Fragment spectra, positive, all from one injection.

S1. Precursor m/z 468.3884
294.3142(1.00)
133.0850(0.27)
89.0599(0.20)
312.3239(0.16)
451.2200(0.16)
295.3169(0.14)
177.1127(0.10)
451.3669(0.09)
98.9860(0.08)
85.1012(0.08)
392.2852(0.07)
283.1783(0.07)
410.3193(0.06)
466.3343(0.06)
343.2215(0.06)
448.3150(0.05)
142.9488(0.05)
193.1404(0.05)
Ion formula probably C24H54NO7+. Retention time: 7.4 min.

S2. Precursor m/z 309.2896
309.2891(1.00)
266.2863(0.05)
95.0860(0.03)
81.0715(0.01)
Ion C19H37N2O+, likely [M+H]+ of C19H36N2O; structure open. Retention time: 7.5 min.

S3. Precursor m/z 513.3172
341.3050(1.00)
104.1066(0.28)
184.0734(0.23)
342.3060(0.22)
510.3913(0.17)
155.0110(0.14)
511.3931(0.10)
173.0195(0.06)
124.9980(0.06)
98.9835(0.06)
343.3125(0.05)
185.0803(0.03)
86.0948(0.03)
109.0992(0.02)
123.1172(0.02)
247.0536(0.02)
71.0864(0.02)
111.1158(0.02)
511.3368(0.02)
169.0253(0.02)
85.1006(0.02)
Probably LPG 18:0, C24H49O9P, as [M+H]+. Retention time: 7.5 min.
Peak formulas, by exact mass: 341.3050 = C21H41O3+ loss of C3H9O6P | 184.0734 = C9H12O4+• | 173.0195 = C3H10O6P+ | 98.9835 = H4O4P+

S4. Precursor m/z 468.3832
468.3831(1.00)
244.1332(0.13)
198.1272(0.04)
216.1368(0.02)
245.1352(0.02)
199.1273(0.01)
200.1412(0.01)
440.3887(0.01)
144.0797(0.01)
Tentative formulas, best first: C31H50NO2+, score 0.88. Top candidate: [M+H]+ of C31H49NO2. Under C31H50NO2+: peaks explained: 440.3887 C30H50NO+, 244.1332 C15H18NO2+, 216.1368 C14H18NO+, 198.1272 C14H16N+. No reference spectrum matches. Retention time: 7.5 min.

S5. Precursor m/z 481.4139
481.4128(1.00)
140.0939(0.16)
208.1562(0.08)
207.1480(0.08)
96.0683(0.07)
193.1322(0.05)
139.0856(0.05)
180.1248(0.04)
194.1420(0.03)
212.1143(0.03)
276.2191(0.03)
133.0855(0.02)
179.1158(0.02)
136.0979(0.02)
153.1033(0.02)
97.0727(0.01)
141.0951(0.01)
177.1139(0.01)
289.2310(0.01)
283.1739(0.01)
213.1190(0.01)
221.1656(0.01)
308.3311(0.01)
Tentative formulas, best first: C32H53N2O+, score 0.48. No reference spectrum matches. Retention time: 7.6 min.

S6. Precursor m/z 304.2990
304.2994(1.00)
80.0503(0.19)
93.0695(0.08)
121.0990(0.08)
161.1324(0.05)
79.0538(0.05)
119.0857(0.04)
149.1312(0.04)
Ion formula probably C21H38N+. Retention time: 8.0 min.
Peak formulas, by exact mass: 304.2994 = precursor | 161.1324 = C12H17+ loss of C9H21N | 149.1312 = C11H17+ loss of C10H21N | 119.0857 = C9H11+ loss of C12H27N | 93.0695 = C7H9+ | 79.0538 = C6H7+

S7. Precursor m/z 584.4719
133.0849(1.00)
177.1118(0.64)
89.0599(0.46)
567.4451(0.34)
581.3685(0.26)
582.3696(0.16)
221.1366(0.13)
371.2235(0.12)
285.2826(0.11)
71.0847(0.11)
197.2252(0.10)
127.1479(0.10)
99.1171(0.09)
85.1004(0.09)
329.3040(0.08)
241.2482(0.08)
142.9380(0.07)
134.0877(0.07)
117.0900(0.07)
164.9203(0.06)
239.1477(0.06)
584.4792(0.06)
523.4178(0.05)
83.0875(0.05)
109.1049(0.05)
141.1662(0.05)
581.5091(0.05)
[M+NH4]+ of C30H62O9; a weak lead is CCCCCCCCCCCCCCOCCOCCOCCOCCOCCOCCOCCOCCO or something close to it. Class: Organooxygen compounds. Retention time: 8.0 min.
Peak formulas, by exact mass: 567.4451 = C30H63O9+ loss of NH3 | 523.4178 = C28H59O8+ loss of C2H7NO | 239.1477 = C10H23O6+ | 221.1366 = C10H21O5+ | 197.2252 = C14H29+ | 177.1118 = C8H17O4+ | 133.0849 = C6H13O3+ | 127.1479 = C9H19+ | 117.0900 = C6H13O2+ | 99.1171 = C7H15+ | 89.0599 = C4H9O2+ | 85.1004 = C6H13+ | 71.0847 = C5H11+
Ranked candidates for C30H62O9 [M+NH4]+: CCCCCCCCCCCCCCOCCOCCOCCOCCOCCOCCOCCOCCO, p=60% | not listed, p=40%

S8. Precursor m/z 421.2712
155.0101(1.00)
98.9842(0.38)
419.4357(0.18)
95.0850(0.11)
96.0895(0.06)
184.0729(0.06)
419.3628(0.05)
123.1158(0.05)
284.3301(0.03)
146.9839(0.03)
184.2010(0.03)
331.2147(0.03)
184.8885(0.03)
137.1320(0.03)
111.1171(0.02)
Ion C21H42O6P+, likely [M+H]+ of C21H41O6P; structure open. Retention time: 8.4 min.
Peak formulas, by exact mass: 155.0101 = C3H8O5P+ | 123.1158 = C9H15+ | 98.9842 = H4O4P+ | 95.0850 = C7H11+

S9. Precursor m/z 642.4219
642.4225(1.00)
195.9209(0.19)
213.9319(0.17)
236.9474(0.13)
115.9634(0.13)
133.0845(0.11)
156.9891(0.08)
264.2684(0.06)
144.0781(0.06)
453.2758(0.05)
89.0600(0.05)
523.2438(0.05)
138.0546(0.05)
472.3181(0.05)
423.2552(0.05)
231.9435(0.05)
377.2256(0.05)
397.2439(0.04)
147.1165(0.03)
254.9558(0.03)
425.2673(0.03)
Small ions: 147.1165 C11H15+, 89.0600 C4H9O2+. Possible markers: 89.0600 (polyethylene glycol unit). No formula scored well. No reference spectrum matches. Retention time: 9.0 min.

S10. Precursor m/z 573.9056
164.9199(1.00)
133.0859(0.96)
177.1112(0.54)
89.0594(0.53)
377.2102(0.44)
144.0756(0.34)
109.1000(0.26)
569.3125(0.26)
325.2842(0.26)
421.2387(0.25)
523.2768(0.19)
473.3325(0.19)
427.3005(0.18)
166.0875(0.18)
Small ions: 144.0756 C5H10N3O2+, 133.0859 C6H13O3+, 109.1000 C8H13+, 89.0594 C4H9O2+. Possible markers: 133.0859 (polyethylene glycol unit), 89.0594 (polyethylene glycol unit). No formula scored well. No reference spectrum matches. Retention time: 9.0 min.

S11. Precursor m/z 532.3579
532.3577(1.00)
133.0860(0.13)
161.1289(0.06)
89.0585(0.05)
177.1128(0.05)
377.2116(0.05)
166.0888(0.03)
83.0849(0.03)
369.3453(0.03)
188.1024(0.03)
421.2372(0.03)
Small ions: 133.0860 C6H13O3+, 83.0849 C6H11+. Possible markers: 133.0860 (polyethylene glycol unit). No formula scored well. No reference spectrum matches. Retention time: 9.1 min.

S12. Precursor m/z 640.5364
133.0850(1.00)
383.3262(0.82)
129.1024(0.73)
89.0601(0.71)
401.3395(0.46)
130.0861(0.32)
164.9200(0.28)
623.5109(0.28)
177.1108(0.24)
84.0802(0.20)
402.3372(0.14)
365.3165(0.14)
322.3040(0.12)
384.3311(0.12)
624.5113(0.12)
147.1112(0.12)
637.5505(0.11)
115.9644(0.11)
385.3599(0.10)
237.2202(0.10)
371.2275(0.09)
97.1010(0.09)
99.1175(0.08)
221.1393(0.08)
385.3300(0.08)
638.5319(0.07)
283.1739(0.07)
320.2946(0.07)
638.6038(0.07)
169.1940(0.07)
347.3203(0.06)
Ion formula probably C34H74NO9+. Retention time: 9.3 min.

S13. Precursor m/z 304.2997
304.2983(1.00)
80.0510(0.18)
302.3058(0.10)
Ion formula C21H38N+; adduct and structure open. This scan alone may not settle the call. Retention time: 9.4 min.

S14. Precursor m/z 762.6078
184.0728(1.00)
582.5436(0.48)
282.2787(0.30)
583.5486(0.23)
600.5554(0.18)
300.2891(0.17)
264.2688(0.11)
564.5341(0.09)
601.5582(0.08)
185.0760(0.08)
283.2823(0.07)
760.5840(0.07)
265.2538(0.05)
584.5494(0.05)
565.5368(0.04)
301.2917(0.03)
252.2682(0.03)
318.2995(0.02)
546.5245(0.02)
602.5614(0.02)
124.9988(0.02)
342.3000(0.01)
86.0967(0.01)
Neutral losses: C6H10O5 to 600.5554, C6H12O6 to 582.5436. No formula scored well. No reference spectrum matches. Retention time: 9.9 min.

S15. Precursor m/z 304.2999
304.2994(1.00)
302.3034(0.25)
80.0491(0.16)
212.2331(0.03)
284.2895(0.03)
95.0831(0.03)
Ion formula probably C21H38N+. Retention time: 10.0 min.

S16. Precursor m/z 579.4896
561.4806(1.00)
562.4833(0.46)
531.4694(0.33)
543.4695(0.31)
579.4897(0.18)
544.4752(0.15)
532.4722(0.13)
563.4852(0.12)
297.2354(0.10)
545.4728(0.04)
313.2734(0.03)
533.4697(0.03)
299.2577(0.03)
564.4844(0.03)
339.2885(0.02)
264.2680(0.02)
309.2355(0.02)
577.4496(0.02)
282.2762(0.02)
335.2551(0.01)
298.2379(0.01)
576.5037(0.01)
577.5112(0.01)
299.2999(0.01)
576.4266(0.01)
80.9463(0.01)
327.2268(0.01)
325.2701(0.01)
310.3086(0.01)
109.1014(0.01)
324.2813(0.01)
Neutral losses: H2O to 561.4806, 2 H2O to 543.4695. Tentative formulas, best first: C36H68O3P+, score 0.13. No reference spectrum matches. Retention time: 10.1 min.

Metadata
Organism: Homo sapiens
Acquired on: maXis
Study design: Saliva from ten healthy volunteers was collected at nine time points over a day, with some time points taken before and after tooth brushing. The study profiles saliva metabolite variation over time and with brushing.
Material: saliva
Time: time point 9
Extract: methanol
Project: SEED - Saliva Metabolomics
Tags: SEED, Saliva
